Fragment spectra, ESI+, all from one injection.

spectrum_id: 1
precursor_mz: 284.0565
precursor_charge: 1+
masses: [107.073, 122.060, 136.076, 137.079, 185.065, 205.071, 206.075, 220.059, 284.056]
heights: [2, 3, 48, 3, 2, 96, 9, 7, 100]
Tentatively Cc1c(OCC(F)(F)F)ccnc1CS(C)(=O)=O (C10H12F3NO3S, [M+H]+). Confidence 0.56. Retention time: 1.2 min.
Peak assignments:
m/z 284.056 C10H13F3NO3S+ (precursor)
m/z 220.059 C9H9F3NO2+ loss of CH4OS
m/z 205.071 C9H10F3NO+•
m/z 136.076 C8H10NO+
Candidates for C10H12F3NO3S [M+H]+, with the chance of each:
Cc1c(OCC(F)(F)F)ccnc1CS(C)(=O)=O, p=0.56
Cc1c(OCC(F)(F)F)ccnc1CS(=O)CO, p=0.08
other, p=0.36

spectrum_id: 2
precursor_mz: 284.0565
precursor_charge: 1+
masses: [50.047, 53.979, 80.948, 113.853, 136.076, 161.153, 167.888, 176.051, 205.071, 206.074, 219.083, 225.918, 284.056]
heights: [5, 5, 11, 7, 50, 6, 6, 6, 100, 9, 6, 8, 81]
Ranked ion formulas (unconfirmed): C10H13F3NO3S+ 0.57. If right, neutral C10H12F3NO3S, [M+H]+. If C10H13F3NO3S+: fragments: 219.083 C10H13F2O3+, 136.076 C8H10NO+. Retention time: 2.6 min.

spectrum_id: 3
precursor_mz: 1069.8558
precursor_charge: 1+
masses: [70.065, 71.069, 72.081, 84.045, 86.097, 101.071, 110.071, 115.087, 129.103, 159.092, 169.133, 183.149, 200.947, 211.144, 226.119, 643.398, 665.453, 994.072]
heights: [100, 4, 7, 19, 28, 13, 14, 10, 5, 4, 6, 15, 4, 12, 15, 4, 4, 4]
By mass alone: 129.103 C6H13N2O+, 115.087 C5H11N2O+, 110.071 C5H8N3+, 101.071 C4H9N2O+, 86.097 C5H12N+, 84.045 C4H6NO+, 72.081 C4H10N+, 70.065 C4H8N+. Retention time: 4.4 min.

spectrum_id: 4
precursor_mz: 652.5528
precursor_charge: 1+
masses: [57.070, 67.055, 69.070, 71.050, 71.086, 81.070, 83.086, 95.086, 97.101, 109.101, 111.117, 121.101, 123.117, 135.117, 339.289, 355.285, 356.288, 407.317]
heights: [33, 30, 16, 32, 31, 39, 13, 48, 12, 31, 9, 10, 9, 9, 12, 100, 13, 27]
Ion C39H74NO6+, likely [M+NH4]+ of C39H70O6; structure open. Likely class: Glycerolipids. Confidence 0.91. Retention time: 7.6 min.
Peak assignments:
m/z 407.317 C25H43O4+
m/z 355.285 C21H39O4+
m/z 339.289 C21H39O3+
m/z 135.117 C10H15+
m/z 123.117 C9H15+
m/z 121.101 C9H13+
m/z 111.117 C8H15+
m/z 109.101 C8H13+
m/z 97.101 C7H13+
m/z 95.086 C7H11+
m/z 83.086 C6H11+
m/z 81.070 C6H9+
m/z 71.086 C5H11+
m/z 71.050 C4H7O+
m/z 69.070 C5H9+
m/z 67.055 C5H7+
m/z 57.070 C4H9+

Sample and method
Source: Homo sapiens
Acquired on: Q Exactive
Material: human milk
